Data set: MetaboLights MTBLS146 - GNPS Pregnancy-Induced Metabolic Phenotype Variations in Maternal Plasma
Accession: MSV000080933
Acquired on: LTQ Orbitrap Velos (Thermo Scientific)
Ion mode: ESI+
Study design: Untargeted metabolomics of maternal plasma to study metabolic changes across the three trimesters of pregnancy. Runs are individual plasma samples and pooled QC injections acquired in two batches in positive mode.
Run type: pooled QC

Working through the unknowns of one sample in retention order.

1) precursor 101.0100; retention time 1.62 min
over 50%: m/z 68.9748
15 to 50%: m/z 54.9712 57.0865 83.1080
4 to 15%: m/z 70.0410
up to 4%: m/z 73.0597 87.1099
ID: Likely inorganic or metal-containing ion. This scan alone may not settle the call. Confidence 0.78.

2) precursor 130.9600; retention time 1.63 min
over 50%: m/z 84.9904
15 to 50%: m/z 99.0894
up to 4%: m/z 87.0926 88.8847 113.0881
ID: Likely inorganic or metal-containing ion. This scan alone may not settle the call. Confidence 0.78.

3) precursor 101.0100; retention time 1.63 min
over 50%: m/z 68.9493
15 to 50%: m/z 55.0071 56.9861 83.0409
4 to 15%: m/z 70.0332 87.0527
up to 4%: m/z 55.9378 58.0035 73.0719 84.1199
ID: Likely inorganic or metal-containing ion. This scan alone may not settle the call. Confidence 0.78.

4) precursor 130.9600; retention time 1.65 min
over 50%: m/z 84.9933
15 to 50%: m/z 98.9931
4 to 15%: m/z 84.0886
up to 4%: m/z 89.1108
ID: Likely inorganic or metal-containing ion. This scan alone may not settle the call. Confidence 0.78.

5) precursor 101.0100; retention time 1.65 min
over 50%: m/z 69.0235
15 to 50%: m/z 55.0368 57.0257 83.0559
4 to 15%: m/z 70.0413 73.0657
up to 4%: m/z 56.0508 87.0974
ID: Likely inorganic or metal-containing ion. This scan alone may not settle the call. Confidence 0.74.

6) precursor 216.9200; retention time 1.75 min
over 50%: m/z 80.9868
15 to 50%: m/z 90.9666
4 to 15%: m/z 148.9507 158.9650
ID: Likely inorganic or metal-containing ion. Confidence 0.65.

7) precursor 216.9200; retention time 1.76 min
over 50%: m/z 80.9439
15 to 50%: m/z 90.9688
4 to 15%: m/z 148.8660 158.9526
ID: Likely inorganic or metal-containing ion. Confidence 0.65.

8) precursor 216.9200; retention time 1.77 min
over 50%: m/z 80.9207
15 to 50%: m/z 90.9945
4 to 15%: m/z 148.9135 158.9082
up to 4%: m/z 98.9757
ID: Likely inorganic or metal-containing ion. This scan alone may not settle the call. Confidence 0.78.

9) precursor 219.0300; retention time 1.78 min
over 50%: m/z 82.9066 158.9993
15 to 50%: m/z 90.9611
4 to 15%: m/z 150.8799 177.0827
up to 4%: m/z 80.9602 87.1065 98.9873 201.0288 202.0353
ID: Likely inorganic or metal-containing ion. This scan alone may not settle the call. Confidence 0.78.

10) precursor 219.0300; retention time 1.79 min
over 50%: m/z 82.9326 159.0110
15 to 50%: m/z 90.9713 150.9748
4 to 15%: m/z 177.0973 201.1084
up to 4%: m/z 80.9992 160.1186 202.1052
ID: Likely inorganic or metal-containing ion. This scan alone may not settle the call. Confidence 0.78.

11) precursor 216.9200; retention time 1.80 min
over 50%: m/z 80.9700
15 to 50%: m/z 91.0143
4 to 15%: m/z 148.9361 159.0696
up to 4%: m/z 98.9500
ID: Likely inorganic or metal-containing ion. This scan alone may not settle the call. Confidence 0.78.

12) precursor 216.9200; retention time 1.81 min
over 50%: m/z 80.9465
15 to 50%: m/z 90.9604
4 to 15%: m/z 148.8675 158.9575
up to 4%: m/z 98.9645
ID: Likely inorganic or metal-containing ion. Confidence 0.65.

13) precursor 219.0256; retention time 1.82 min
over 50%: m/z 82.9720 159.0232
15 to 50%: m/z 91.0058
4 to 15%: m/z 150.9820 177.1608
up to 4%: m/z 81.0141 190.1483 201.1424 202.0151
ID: Likely inorganic or metal-containing ion. This scan alone may not settle the call. Confidence 0.78.

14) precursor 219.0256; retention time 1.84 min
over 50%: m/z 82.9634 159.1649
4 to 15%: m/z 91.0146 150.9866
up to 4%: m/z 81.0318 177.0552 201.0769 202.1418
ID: Likely inorganic or metal-containing ion. This scan alone may not settle the call. Confidence 0.78.

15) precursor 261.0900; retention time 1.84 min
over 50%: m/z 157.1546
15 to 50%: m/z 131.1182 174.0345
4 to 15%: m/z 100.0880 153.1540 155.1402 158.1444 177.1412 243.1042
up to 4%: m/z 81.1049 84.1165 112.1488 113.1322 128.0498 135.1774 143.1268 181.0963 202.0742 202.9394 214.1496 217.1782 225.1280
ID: The ion is C8H18N2NaO4S+. This scan alone may not settle the call. Much of the strong signal is not assigned to this ion.

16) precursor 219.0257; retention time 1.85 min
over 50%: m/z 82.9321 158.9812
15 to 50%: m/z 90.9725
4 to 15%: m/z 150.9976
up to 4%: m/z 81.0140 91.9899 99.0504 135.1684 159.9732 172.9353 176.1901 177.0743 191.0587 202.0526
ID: Likely inorganic or metal-containing ion. Confidence 0.80.
